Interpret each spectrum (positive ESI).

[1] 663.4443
{608.390 / 10 | 607.390 / 19 "C38H56O4P+ loss of C4H8" | 552.329 / 17 | 551.328 / 51 "C34H48O4P+" | 497.271 / 6 | 496.268 / 30 | 495.265 / 100 "C30H40O4P+" | 440.206 / 11 | 439.202 / 31 "C26H32O4P+" | 383.139 / 12 "C22H24O4P+"}
-> Likely Tris(2,4-di-tert-butylphenyl)phosphate, CC(C)(C)c1ccc(OP(=O)(Oc2ccc(C(C)(C)C)cc2C(C)(C)C)Oc2ccc(C(C)(C)C)cc2C(C)(C)C)c(C(C)(C)C)c1 (C42H63O4P, [M+H]+). Retention time: 957 s.
Possible structures for C42H63O4P [M+H]+ (probability): Tris(2,4-di-tert-butylphenyl)phosphate, CC(C)(C)c1ccc(OP(=O)(Oc2ccc(C(C)(C)C)cc2C(C)(C)C)Oc2ccc(C(C)(C)C)cc2C(C)(C)C)c(C(C)(C)C)c1 (0.84) | other (0.16)

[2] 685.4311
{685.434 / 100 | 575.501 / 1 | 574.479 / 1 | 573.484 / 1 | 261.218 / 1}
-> Composition C42H63NaO4P+; not identified further. Another ion of the same compound would help confirm this. Retention time: 912 s.

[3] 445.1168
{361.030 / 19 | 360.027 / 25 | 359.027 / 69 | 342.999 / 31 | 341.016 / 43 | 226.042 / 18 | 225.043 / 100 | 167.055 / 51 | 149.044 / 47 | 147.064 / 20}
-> Reads as siloxane background ion. Retention time: 885 s.

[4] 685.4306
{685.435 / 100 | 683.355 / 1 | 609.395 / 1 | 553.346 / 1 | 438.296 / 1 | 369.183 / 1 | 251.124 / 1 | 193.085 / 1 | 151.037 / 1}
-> Ion formula probably C42H63NaO4P+. Another ion of the same compound would help confirm this. Retention time: 996 s.

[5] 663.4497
{663.455 / 6 "precursor" | 608.392 / 8 | 607.391 / 21 "C38H56O4P+ loss of C4H8" | 552.331 / 16 | 551.328 / 51 "C34H48O4P+" | 496.269 / 29 | 495.266 / 100 "C30H40O4P+" | 440.208 / 9 | 439.203 / 37 "C26H32O4P+" | 383.140 / 9 "C22H24O4P+"}
-> Likely Tris(2,4-di-tert-butylphenyl)phosphate, CC(C)(C)c1ccc(OP(=O)(Oc2ccc(C(C)(C)C)cc2C(C)(C)C)Oc2ccc(C(C)(C)C)cc2C(C)(C)C)c(C(C)(C)C)c1 (C42H63O4P, [M+H]+). Class: Organic phosphoric acids and derivatives. Retention time: 913 s.
Possible structures for C42H63O4P [M+H]+ (probability): Tris(2,4-di-tert-butylphenyl)phosphate, CC(C)(C)c1ccc(OP(=O)(Oc2ccc(C(C)(C)C)cc2C(C)(C)C)Oc2ccc(C(C)(C)C)cc2C(C)(C)C)c(C(C)(C)C)c1 (0.84) | other (0.16)

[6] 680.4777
{664.456 / 11 | 663.454 / 25 "C42H64O4P+ loss of NH3" | 608.391 / 23 "C37H55NO4P+ loss of C5H12" | 607.390 / 39 "C38H56O4P+ loss of C4H11N" | 607.330 / 5 | 552.334 / 22 | 551.325 / 78 "C34H48O4P+" | 496.268 / 31 | 495.264 / 100 "C30H40O4P+" | 439.206 / 17 "C26H32O4P+"}
-> Ion formula probably C42H67NO4P+. Retention time: 915 s.

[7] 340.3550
{340.357 / 100 "precursor" | 184.170 / 6 "C11H22NO+" | 139.109 / 7 | 135.118 / 10 "C10H15+" | 121.102 / 7 "C9H13+" | 116.110 / 7 | 111.080 / 7 "C7H11O+" | 107.085 / 17 "C8H11+" | 100.074 / 7 "C5H10NO+" | 93.072 / 6}
-> Ion formula probably C22H46NO+. A better scan would help confirm this. Retention time: 912 s.

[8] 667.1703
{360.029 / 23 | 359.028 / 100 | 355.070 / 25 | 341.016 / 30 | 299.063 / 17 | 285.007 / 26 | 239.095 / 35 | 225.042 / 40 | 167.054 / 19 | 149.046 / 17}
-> Reads as siloxane background ion. Retention time: 883 s.

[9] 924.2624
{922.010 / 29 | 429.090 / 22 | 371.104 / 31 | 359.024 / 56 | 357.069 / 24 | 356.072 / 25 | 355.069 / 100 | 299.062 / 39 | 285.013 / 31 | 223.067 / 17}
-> Reads as siloxane background ion. Retention time: 891 s.

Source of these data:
MS platform: maXis
Sample metadata: run type: blank
Study: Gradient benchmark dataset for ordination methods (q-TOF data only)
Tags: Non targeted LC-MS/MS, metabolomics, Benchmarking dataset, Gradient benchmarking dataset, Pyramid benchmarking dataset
